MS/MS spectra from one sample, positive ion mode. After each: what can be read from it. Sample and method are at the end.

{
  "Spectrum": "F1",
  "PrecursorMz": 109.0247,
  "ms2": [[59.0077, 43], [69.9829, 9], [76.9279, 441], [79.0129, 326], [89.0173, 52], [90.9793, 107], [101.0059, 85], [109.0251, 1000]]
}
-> Neutral losses: HF to 89.0173, CH2O to 79.0129. No formula scored well. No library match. Retention time: 273 s.

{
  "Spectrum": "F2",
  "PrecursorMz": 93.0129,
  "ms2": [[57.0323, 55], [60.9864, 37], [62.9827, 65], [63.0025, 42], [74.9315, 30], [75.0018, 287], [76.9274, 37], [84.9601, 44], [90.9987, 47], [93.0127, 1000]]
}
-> Neutral losses: H2O to 75.0018, CH2O to 63.0025, CH4O to 60.9864. No formula scored well. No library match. Retention time: 275 s.

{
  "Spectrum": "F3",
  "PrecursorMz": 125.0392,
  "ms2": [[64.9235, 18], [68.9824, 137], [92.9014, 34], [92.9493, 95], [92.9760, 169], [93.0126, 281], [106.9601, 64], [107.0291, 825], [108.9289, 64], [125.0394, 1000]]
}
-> Probably not a sample metabolite as such: aluminium adduct ion, AlC2H10O4+. Estimated probability 0.79. Retention time: 278 s.

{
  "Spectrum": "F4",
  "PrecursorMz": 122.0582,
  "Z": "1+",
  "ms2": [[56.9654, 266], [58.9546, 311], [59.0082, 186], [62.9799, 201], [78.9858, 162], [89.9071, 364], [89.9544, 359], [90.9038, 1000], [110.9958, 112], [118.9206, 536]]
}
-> Best ion formula, uncertain: C5H9NNaO+. Another ion of the same compound would help confirm this. Some main peaks are unassigned, so the spectrum may be mixed. Retention time: 280 s.

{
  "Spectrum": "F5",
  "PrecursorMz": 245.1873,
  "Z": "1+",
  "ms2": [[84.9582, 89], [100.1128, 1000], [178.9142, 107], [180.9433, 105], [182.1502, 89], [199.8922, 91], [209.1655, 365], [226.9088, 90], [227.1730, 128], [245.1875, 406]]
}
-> C12H25N2O3+; most likely C12H24N2O3 as [M+H]+. No structure assigned. Estimated probability 0.79. Retention time: 280 s.
Fragment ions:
  245.1875 = precursor
  209.1655 = C12H21N2O+ (2 H2O lost)
  100.1128 = C6H14N+ (C6H11NO3 lost)

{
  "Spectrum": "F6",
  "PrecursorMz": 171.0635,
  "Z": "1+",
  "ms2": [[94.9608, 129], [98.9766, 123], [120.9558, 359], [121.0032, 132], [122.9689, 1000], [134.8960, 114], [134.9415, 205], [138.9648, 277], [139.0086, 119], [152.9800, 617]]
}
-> Reads as inorganic or metal-containing ion. Estimated probability 0.80. Retention time: 281 s.

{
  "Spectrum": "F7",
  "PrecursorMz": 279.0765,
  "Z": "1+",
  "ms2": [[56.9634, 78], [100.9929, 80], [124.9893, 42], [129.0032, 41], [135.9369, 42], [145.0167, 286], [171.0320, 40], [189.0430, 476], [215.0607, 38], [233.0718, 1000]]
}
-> Reads as metal adduct ion. Estimated probability 0.82. Retention time: 281 s.

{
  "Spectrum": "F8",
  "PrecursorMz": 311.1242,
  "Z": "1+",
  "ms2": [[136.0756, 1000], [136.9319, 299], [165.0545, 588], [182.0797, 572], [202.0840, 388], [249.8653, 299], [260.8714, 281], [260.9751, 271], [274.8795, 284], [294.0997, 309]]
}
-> [M+H]+ of C14H18N2O6; probably Glutamyltyrosine, NC(CCC(=O)NC(Cc1ccc(O)cc1)C(=O)O)C(=O)O or a near isomer. Retention time: 281 s.

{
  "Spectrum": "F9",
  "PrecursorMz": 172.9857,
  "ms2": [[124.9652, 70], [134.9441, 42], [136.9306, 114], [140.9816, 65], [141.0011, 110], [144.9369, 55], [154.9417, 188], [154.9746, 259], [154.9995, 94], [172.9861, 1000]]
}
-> Reads as inorganic or metal-containing ion. A better scan would help confirm this. Estimated probability 0.78. Retention time: 282 s.

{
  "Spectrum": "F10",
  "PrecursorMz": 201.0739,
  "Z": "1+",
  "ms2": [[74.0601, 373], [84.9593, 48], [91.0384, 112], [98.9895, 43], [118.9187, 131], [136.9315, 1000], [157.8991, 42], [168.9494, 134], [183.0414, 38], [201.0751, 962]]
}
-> No formula scored well. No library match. Retention time: 282 s.

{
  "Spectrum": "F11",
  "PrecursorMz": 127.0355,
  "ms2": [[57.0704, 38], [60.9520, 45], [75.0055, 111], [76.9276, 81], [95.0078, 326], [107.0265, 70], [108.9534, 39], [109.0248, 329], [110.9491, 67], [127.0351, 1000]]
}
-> Neutral losses: H2O to 109.0248, CH4O to 95.0078. No formula scored well. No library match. Retention time: 285 s.

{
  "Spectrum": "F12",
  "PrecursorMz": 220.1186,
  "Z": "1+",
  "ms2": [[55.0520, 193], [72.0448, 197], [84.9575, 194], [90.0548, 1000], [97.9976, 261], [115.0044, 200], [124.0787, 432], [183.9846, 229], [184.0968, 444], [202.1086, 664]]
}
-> Tentatively pantothenic acid, CC(C)(CO)C(O)C(=O)NCCC(=O)O (C9H17NO5, [M+H]+). Retention time: 286 s.

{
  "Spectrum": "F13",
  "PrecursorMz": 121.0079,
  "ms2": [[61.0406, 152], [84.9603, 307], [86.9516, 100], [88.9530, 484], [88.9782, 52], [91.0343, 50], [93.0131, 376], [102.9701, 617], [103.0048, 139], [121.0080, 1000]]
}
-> Reads as inorganic or metal-containing ion. Estimated probability 0.80. Retention time: 288 s.

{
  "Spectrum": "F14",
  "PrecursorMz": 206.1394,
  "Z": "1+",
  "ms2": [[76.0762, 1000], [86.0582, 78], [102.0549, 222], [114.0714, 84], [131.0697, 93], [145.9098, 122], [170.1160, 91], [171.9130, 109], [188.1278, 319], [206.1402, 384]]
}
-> Tentatively Dexpanthenol, CC(C)(CO)C(O)C(=O)NCCCO (C9H19NO4, [M+H]+). Class: Fatty Acyls. Estimated probability 0.58. Retention time: 289 s.
Structure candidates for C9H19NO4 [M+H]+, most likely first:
  Dexpanthenol, CC(C)(CO)C(O)C(=O)NCCCO (0.58)
  none of these (0.42)
Fragment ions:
  206.1402 = precursor
  188.1278 = C9H18NO3+ (H2O lost)
  131.0697 = C6H11O3+ (C3H9NO lost)
  102.0549 = C4H8NO2+ (C5H12O2 lost)
  76.0762 = C3H10NO+ (C6H10O3 lost)

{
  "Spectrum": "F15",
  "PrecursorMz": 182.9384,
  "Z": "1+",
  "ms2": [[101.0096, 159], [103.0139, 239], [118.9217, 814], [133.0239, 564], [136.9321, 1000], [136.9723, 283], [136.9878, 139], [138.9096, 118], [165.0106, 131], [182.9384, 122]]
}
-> Reads as inorganic or metal-containing ion. A better scan would help confirm this. Estimated probability 0.77. Retention time: 290 s.

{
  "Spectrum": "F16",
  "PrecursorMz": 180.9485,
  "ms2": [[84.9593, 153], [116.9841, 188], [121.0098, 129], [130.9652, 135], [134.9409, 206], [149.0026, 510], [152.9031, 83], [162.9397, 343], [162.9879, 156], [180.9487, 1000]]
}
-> Reads as inorganic or metal-containing ion. Estimated probability 0.80. Retention time: 292 s.

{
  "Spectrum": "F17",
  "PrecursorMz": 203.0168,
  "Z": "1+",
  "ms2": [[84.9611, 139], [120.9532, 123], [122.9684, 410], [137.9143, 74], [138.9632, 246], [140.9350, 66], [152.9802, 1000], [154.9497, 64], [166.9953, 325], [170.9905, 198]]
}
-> Reads as inorganic or metal-containing ion. Estimated probability 0.80. Retention time: 292 s.

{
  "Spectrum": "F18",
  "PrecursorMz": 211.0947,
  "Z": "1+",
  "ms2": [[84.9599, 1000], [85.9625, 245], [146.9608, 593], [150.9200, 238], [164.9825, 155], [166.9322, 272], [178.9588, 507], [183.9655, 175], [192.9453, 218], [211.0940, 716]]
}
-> The ion is C9H16NaO4+. Another ion of the same compound would help confirm this. Some main peaks are unassigned, so the spectrum may be mixed. Retention time: 293 s.

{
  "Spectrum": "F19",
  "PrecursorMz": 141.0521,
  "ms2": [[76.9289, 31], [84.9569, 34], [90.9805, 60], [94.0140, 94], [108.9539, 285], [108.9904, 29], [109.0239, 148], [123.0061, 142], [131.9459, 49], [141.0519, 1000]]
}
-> Best ion formula, uncertain: C5H10NaO3+. Retention time: 295 s.

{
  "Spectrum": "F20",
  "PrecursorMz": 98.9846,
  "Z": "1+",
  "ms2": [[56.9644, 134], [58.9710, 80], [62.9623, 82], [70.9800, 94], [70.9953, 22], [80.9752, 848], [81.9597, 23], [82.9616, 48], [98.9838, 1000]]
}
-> Reads as inorganic or metal-containing ion. Estimated probability 0.80. Retention time: 296 s.

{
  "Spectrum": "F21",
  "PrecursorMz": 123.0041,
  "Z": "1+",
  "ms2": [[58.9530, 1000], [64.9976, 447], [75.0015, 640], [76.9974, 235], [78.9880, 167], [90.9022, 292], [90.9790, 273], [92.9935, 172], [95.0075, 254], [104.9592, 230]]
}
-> Neutral losses: CH2O to 92.9935, CH2O2 to 76.9974, CH4S to 75.0015. No formula scored well. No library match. Retention time: 297 s.

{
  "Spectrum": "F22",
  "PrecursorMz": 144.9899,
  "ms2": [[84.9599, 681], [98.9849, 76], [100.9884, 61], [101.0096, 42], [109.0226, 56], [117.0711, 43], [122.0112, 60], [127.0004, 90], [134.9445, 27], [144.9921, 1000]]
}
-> Reads as inorganic or metal-containing ion. Estimated probability 0.80. Retention time: 298 s.

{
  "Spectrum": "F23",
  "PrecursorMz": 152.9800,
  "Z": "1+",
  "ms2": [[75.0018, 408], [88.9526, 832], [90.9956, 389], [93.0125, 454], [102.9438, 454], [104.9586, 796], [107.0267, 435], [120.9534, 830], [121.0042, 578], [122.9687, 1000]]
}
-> Reads as inorganic or metal-containing ion. Estimated probability 0.80. Retention time: 299 s.

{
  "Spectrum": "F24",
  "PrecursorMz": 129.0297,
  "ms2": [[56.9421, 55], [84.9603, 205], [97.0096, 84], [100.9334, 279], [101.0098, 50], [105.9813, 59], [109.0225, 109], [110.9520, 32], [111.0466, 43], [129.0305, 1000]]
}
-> Reads as inorganic or metal-containing ion. Estimated probability 0.80. Retention time: 300 s.

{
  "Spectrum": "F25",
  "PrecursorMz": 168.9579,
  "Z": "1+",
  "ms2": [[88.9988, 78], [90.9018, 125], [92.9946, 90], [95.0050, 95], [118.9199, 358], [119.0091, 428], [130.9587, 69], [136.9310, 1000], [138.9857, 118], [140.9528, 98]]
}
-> Reads as inorganic or metal-containing ion. Estimated probability 0.80. Retention time: 301 s.

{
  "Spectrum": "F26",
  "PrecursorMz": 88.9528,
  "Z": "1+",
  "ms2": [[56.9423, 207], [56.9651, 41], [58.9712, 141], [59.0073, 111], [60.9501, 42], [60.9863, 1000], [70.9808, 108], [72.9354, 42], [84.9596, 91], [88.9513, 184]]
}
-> Reads as inorganic or metal-containing ion. Estimated probability 0.80. Retention time: 303 s.

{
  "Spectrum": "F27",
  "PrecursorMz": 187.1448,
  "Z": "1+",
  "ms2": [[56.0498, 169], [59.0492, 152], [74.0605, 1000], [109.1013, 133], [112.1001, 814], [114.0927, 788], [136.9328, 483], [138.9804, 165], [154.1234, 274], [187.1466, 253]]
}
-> C9H19N2O2+; most likely C9H18N2O2 as [M+H]+. No structure assigned. Estimated probability 0.86. Retention time: 304 s.
Structure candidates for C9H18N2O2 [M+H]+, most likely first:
  CC1(C)CC(=NO)CC(C)(C)N1O (0.25)
  5-ethyl-3-hydroxy-2,2,4,4-tetramethyl-1-oxidoimidazol-1-ium, CCC1=[N+]([O-])C(C)(C)N(O)C1(C)C (0.11)
  3-hydroxy-2,2,4,4,6-pentamethyl-1-oxido-5H-pyrimidin-1-ium, CC1=[N+]([O-])C(C)(C)N(O)C(C)(C)C1 (0.07)
  CC1=[N+]([O-])C(C)C(C)N(O)C1(C)C (0.05)
  none of these (0.52)
Fragment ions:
  114.0927 = C6H12NO+ (C3H7NO lost)
  109.1013 = C8H13+ (CH6N2O2 lost)
  74.0605 = C3H8NO+ (C6H11NO lost)
  59.0492 = C3H7O+ (C6H12N2O lost)
  56.0498 = C3H6N+ (C6H13NO2 lost)

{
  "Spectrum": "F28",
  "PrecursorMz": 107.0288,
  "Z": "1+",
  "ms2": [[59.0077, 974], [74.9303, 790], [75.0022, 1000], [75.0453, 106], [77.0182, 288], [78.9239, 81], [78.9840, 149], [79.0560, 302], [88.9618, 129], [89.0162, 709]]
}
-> Neutral losses: CH2O to 77.0182, CH4O to 75.0022. No formula scored well. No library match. Retention time: 306 s.

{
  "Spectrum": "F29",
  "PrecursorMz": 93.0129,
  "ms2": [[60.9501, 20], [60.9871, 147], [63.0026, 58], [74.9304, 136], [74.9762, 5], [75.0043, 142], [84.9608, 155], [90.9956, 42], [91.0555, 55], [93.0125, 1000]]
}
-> Reads as inorganic or metal-containing ion. Estimated probability 0.80. Retention time: 306 s.

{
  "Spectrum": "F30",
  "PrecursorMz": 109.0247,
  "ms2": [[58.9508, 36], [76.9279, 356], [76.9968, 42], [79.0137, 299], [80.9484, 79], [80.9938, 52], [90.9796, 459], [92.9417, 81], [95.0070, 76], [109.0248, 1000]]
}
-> Neutral losses: C2H4 to 80.9938, CH2O to 79.0137. No formula scored well. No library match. Retention time: 306 s.

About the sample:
Organism or sample type: Mus musculus
Instrument: 6545 Q-TOF LC/MS
Treatment: LPS, no vesicle treatment
Material: bronchoalveolar lavage fluid
Latitude and longitude as deposited: 40.00 N, 83.02 W
Extract: chloroform-methanol-water (1:3:1)
Health: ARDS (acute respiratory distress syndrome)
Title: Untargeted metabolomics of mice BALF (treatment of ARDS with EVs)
